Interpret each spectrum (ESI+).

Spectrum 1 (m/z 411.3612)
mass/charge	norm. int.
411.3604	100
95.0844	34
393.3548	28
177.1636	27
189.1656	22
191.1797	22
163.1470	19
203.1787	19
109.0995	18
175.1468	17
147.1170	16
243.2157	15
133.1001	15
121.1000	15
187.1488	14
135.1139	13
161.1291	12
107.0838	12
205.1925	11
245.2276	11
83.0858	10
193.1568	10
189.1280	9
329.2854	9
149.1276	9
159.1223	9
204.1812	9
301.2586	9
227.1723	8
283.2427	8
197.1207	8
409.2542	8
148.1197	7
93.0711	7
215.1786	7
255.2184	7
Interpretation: The ion is C29H47O+. Elutes at 9.7 min.

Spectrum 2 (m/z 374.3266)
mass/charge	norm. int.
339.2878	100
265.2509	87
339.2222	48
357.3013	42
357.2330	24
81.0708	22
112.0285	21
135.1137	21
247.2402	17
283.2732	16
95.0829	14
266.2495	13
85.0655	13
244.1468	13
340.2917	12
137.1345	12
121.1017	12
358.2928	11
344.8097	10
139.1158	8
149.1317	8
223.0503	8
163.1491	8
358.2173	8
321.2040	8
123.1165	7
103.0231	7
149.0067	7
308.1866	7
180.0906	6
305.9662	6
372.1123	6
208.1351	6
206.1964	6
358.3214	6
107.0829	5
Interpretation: Best ion formula, uncertain: C21H44NO4+. This scan alone may not settle the call. Elutes at 9.7 min.

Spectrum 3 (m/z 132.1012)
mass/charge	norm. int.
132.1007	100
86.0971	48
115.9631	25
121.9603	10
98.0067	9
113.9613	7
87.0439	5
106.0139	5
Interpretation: Best ion formula, uncertain: C6H14NO2+. This scan alone may not settle the call. Elutes at 9.7 min.

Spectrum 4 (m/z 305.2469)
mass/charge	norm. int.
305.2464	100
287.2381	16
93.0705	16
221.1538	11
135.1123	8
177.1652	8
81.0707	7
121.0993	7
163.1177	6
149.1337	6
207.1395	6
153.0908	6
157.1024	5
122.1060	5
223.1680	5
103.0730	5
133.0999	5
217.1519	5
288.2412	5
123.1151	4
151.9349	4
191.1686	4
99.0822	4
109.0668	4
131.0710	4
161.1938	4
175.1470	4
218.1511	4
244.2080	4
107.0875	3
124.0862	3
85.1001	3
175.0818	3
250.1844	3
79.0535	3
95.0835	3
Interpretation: The ion is C20H33O2+. Elutes at 9.8 min.

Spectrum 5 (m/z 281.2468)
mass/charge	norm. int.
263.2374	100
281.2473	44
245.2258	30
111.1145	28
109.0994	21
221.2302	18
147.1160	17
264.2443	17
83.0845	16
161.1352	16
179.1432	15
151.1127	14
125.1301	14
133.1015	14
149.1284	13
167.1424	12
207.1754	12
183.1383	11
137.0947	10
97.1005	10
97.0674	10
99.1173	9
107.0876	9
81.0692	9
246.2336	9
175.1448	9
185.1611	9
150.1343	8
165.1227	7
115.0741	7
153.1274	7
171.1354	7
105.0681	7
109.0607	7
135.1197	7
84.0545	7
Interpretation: The ion is C18H33O2+. This scan alone may not settle the call. Elutes at 9.8 min.

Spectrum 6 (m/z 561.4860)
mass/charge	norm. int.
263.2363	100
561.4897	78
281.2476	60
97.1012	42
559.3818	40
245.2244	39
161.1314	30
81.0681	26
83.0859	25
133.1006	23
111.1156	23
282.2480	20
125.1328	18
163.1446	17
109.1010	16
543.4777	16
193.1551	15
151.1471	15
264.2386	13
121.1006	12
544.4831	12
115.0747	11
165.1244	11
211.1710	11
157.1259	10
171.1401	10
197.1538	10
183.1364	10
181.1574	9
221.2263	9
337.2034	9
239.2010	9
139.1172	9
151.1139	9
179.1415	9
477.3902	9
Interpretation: The ion at 281.2476 would be the monomer if this is a proton-bound dimer. Fragments with one fitting formula: 161.1314 C12H17+, 151.1471 C11H19+, 133.1006 C10H13+, 121.1006 C9H13+, 115.0747 C6H11O2+, 109.1010 C8H13+, 97.1012 C7H13+. Elutes at 9.8 min.

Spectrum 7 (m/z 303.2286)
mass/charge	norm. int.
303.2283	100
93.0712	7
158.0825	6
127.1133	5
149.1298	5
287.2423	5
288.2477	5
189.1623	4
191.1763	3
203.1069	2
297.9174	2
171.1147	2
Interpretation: The ion is C18H32NaO2+. This scan alone may not settle the call. Elutes at 9.8 min.

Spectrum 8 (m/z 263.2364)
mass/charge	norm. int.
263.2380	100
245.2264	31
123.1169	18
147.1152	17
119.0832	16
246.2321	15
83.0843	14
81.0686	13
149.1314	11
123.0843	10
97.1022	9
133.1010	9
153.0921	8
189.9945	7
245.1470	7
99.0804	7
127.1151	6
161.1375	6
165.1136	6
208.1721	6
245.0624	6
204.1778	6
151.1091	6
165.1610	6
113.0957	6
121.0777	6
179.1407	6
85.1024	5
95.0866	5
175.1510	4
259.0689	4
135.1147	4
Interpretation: Fragments with one fitting formula: 149.1314 C11H17+, 133.1010 C10H13+, 113.0957 C7H13O+, 99.0804 C6H11O+. Elutes at 9.8 min.

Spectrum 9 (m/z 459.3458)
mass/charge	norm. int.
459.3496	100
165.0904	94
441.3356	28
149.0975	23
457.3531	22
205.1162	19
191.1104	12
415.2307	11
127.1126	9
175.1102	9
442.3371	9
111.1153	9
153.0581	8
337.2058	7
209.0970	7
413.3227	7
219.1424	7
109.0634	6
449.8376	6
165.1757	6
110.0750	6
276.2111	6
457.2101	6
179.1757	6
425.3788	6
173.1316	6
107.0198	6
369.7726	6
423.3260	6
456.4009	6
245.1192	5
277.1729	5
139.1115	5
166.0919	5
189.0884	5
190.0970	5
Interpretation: Ranked ion formulas (unconfirmed): C29H47O4+, score 0.54. If C29H47O4+: main product ions: 441.3356 C29H45O3+, 175.1102 C12H15O+, 173.1316 C13H17+, 165.0904 C10H13O2+, 139.1115 C9H15O+, 111.1153 C8H15+, 109.0634 C7H9O+. Elutes at 9.8 min.

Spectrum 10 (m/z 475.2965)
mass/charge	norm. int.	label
363.1705	100	C20H28O4P+ loss of C8H16
251.0453	80	C12H12O4P+
419.2316	78	C24H36O4P+ loss of C4H8
475.2975	73	C28H44O4P+ (precursor)
307.1084	65	C16H20O4P+ loss of C12H24
364.1761	21
308.1100	10
420.2368	9
252.0510	7
289.0626	7
472.3434	5
365.1858	4	C20H30O4P+ loss of C8H14
Interpretation: Likely formula C28H43O4P ([M+H]+, ion C28H44O4P+). Class: Organic phosphoric acids and derivatives. (p = 0.88). Elutes at 9.9 min.
Candidates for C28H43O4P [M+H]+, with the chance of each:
bis(2,4-ditert-butylphenyl) hydrogen phosphate, CC(C)(C)c1ccc(OP(=O)(O)Oc2ccc(C(C)(C)C)cc2C(C)(C)C)c(C(C)(C)C)c1, p=0.30
bis(2,6-ditert-butylphenyl) hydrogen phosphate, CC(C)(C)c1cccc(C(C)(C)C)c1OP(=O)(O)Oc1c(C(C)(C)C)cccc1C(C)(C)C, p=0.07
CC(C)(C)CC(C)(C)c1ccc(OP(=O)(O)Oc2ccc(C(C)(C)CC(C)(C)C)cc2)cc1, p=0.04
bis(3,5-ditert-butylphenyl) hydrogen phosphate, CC(C)(C)c1cc(OP(=O)(O)Oc2cc(C(C)(C)C)cc(C(C)(C)C)c2)cc(C(C)(C)C)c1, p=0.03
other, p=0.56

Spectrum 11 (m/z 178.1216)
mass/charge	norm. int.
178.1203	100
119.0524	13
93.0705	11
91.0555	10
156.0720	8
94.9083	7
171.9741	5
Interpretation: The ion is C11H16NO+. This scan alone may not settle the call. Elutes at 9.9 min.

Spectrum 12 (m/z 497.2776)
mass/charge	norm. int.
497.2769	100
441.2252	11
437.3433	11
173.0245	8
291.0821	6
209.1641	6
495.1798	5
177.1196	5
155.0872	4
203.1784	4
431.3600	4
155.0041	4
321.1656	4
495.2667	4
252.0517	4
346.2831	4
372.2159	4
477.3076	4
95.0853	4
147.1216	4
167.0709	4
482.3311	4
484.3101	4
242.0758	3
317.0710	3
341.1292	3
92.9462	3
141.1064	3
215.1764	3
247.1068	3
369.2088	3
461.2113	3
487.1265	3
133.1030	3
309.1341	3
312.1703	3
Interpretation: The ion is C28H43NaO4P+. This ion alone may not settle the call. Elutes at 9.9 min.

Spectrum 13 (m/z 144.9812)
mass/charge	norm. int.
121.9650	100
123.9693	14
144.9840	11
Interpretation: Best ion formula, uncertain: C2H7ClO3P+. This scan alone may not settle the call. Some main peaks are unassigned, so the spectrum may be mixed. Elutes at 10.0 min.

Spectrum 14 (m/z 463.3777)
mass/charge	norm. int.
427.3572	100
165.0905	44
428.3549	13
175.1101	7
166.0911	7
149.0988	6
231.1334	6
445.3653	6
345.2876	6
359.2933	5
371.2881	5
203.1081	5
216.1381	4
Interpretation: Best ion formula, uncertain: C29H51O4+. This ion alone may not settle the call. Elutes at 10.1 min.

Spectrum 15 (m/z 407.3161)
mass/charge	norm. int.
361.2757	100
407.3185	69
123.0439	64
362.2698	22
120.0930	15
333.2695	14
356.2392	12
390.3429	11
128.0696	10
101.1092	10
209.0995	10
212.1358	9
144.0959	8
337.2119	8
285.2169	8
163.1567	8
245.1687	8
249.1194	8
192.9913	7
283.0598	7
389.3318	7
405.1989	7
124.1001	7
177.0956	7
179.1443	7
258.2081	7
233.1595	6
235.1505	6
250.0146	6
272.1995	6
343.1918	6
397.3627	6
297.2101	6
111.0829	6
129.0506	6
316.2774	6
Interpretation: Fragments with one fitting formula: 128.0696 C6H10NO2+, 123.0439 C7H7O2+. Elutes at 10.1 min.

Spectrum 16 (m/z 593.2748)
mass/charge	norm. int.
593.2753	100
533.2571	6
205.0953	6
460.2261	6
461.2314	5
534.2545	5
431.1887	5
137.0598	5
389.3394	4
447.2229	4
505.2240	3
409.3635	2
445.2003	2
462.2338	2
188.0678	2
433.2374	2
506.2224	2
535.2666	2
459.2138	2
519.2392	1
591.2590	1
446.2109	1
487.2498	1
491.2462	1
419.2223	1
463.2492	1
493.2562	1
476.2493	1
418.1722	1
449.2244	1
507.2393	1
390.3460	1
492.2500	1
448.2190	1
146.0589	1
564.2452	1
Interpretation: Best ion formula, uncertain: C35H37N4O5+. Elutes at 10.2 min.

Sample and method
Source: Mus musculus
MS platform: maXis
Study: CalTech murine model autism study
Accession: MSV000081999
